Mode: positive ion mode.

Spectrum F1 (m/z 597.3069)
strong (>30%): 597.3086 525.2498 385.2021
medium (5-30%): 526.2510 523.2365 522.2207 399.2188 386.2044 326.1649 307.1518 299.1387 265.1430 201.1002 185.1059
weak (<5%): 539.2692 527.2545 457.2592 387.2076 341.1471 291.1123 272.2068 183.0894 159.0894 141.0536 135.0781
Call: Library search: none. No formula scored well. Eluted at 4.2 min.

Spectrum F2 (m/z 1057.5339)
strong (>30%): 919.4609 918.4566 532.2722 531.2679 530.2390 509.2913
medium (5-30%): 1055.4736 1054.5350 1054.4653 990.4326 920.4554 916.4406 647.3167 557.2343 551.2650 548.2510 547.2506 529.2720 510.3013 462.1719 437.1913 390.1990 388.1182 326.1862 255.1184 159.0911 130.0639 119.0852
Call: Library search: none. No formula scored well. Fragments with one fitting formula: 130.0639 C9H8N+, 119.0852 C9H11+. Eluted at 4.5 min.

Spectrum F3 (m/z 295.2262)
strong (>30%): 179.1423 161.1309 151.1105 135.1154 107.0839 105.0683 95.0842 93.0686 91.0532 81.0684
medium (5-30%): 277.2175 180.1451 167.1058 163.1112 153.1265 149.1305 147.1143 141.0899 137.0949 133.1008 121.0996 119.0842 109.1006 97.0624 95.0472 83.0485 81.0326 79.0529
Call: Fragments: 179.1423 C12H19O+, 151.1105 C10H15O+, 135.1154 C10H15+, 93.0686 C7H9+. C18H31O3+; most likely C18H30O3 as [M+H]+. No structure assigned. Eluted at 5.1 min.

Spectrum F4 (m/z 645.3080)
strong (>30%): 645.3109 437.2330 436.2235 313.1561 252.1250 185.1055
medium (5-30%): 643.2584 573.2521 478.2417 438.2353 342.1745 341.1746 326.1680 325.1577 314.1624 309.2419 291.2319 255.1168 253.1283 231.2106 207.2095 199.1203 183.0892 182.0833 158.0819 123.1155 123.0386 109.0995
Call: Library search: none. No formula scored well. Fragments with one fitting formula: 123.1155 C9H15+, 109.0995 C8H13+. Eluted at 5.0 min.

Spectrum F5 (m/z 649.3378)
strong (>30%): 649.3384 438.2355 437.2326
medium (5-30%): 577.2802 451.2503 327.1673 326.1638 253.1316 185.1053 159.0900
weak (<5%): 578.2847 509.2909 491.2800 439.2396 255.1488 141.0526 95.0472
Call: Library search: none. Candidate ion formulas, none certain: C27H49N6O12+ (94% of fragment height). Fragments with one fitting formula: 159.0900 C10H11N2+. Eluted at 4.8 min.

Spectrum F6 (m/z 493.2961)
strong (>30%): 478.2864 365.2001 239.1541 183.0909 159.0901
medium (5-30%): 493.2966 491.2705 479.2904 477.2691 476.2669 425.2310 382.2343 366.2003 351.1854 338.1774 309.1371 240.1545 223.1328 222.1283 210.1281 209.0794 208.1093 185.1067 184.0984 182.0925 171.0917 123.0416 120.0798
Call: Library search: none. No formula scored well. Mass differences fit NH3 to 476.2669, C5H8 to 425.2310. Fragments with one fitting formula: 159.0901 C10H11N2+, 120.0798 C8H10N+. Eluted at 4.4 min.

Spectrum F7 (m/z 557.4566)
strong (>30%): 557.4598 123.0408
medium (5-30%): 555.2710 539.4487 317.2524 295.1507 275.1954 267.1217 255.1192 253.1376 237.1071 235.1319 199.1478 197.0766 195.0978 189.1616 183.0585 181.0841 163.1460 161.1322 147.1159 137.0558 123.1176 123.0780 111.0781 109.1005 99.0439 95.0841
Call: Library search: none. No formula scored well. Fragments with one fitting formula: 163.1460 C12H19+, 147.1159 C11H15+, 95.0841 C7H11+. Eluted at 5.1 min.

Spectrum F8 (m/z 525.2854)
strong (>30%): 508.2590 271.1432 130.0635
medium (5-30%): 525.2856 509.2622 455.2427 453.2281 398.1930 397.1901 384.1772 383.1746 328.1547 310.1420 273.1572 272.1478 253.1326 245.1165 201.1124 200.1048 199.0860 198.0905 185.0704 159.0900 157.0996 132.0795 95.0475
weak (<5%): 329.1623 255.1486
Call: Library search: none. No formula scored well. Fragments with one fitting formula: 159.0900 C10H11N2+, 157.0996 C12H13+, 130.0635 C9H8N+. Eluted at 4.2 min.

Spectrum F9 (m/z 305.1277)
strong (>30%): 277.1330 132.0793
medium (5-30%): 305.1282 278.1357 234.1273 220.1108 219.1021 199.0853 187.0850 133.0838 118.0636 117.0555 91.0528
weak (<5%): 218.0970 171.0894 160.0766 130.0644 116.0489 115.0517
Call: Fragment formulas: 187.0850 C11H11N2O+, 132.0793 C9H10N+, 118.0636 C8H8N+, 91.0528 C7H7+. [M+H]+ of C19H16N2O2; a weak lead is 3,6-dibenzylidene-1-methylpiperazine-2,5-dione, Cn1c(=Cc2ccccc2)c(O)nc(=Cc2ccccc2)c1=O or something close to it. Eluted at 4.4 min.
Ranked candidates for C19H16N2O2 [M+H]+: 0.41 3,6-dibenzylidene-1-methylpiperazine-2,5-dione, Cn1c(=Cc2ccccc2)c(O)nc(=Cc2ccccc2)c1=O | 0.59 not listed

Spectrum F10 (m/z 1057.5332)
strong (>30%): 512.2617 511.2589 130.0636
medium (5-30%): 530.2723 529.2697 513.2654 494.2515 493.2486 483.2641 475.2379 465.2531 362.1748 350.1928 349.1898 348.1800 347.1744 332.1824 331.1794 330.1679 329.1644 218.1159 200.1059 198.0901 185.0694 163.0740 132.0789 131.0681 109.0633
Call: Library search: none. No formula scored well. Fragments with one fitting formula: 132.0789 C9H10N+, 130.0636 C9H8N+. Eluted at 4.5 min.

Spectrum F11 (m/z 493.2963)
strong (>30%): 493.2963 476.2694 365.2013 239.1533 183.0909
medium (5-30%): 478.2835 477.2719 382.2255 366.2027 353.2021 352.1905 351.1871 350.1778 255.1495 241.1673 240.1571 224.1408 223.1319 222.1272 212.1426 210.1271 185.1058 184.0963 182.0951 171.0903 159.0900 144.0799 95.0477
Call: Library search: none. No formula scored well. Fragments with one fitting formula: 171.0903 C11H11N2+, 159.0900 C10H11N2+, 144.0799 C10H10N+. Eluted at 4.3 min.

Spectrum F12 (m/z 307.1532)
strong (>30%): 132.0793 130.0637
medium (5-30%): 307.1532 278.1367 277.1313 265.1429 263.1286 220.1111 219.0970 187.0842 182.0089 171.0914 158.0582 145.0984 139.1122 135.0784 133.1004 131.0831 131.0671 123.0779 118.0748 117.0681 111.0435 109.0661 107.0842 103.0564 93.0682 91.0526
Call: Ion formula C17H23O5+; adduct and structure open. This scan alone may not settle the call. Eluted at 4.3 min.

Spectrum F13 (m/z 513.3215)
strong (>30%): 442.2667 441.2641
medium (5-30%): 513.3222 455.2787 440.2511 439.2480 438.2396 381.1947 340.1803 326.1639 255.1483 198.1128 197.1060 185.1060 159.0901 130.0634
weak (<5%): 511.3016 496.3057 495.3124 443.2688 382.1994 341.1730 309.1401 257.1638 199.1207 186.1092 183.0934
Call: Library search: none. Candidate ion formulas, none certain: C32H41N4O2+ (82% of fragment height). Fragments with one fitting formula: 159.0901 C10H11N2+, 130.0634 C9H8N+. Eluted at 4.8 min.

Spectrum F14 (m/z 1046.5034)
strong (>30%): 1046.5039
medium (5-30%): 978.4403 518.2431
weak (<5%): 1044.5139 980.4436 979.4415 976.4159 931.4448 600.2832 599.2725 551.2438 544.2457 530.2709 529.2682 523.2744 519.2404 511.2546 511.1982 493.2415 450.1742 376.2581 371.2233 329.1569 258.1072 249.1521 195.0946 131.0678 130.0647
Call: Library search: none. No formula scored well. Fragments with one fitting formula: 130.0647 C9H8N+. Eluted at 4.4 min.

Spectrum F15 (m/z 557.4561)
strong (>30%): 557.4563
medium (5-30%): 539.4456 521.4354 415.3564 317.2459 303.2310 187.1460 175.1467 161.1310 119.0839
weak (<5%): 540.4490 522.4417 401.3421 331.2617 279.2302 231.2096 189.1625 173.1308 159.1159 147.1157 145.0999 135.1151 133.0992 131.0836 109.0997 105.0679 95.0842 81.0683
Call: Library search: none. Candidate ion formulas, none certain: C33H65O4S+ (86% of fragment height). Fragments with one fitting formula: 161.1310 C12H17+, 133.0992 C10H13+, 119.0839 C9H11+. Eluted at 5.0 min.

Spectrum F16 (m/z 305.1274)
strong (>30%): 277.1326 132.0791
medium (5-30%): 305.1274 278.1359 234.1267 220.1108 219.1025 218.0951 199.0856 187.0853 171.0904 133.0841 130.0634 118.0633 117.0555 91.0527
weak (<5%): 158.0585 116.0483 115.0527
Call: [M+H]+ of C19H16N2O2; a weak lead is 3,6-dibenzylidene-1-methylpiperazine-2,5-dione, Cn1c(=Cc2ccccc2)c(O)nc(=Cc2ccccc2)c1=O or something close to it. Eluted at 4.4 min.
Ranked candidates for C19H16N2O2 [M+H]+: 0.41 3,6-dibenzylidene-1-methylpiperazine-2,5-dione, Cn1c(=Cc2ccccc2)c(O)nc(=Cc2ccccc2)c1=O | 0.59 not listed

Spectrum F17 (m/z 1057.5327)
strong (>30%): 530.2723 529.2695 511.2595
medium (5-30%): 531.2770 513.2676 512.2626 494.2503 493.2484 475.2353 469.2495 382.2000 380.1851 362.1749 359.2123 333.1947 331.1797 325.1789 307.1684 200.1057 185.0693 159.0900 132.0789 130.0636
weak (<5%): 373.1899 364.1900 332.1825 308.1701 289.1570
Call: Possibly a dimer of the ion at 529.2695. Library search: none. No formula scored well. Fragments with one fitting formula: 159.0900 C10H11N2+, 132.0789 C9H10N+, 130.0636 C9H8N+. Eluted at 4.5 min.

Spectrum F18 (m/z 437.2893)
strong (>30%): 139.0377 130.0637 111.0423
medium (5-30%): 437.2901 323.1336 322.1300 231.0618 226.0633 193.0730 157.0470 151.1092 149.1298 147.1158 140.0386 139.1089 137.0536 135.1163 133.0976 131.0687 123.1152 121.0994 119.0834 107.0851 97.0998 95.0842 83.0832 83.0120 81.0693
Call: C25H41O6+; most likely C25H40O6 as [M+H]+. No structure assigned. Eluted at 5.1 min.

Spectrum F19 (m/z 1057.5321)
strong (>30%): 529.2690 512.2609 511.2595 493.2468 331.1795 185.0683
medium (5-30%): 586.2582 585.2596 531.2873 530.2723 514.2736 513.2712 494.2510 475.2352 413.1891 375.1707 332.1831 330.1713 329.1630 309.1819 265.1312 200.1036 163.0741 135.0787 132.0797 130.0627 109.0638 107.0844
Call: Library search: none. No formula scored well. Fragments with one fitting formula: 132.0797 C9H10N+, 109.0638 C7H9O+, 107.0844 C8H11+. Eluted at 4.1 min.

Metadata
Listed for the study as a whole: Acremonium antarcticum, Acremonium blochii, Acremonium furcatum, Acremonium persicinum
Acquired on: impact HD
Preparation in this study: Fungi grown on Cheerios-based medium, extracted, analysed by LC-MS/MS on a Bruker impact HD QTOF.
Method: LC-MS/MS, Bruker impact HD
Medium: Cheerios-based medium
Study: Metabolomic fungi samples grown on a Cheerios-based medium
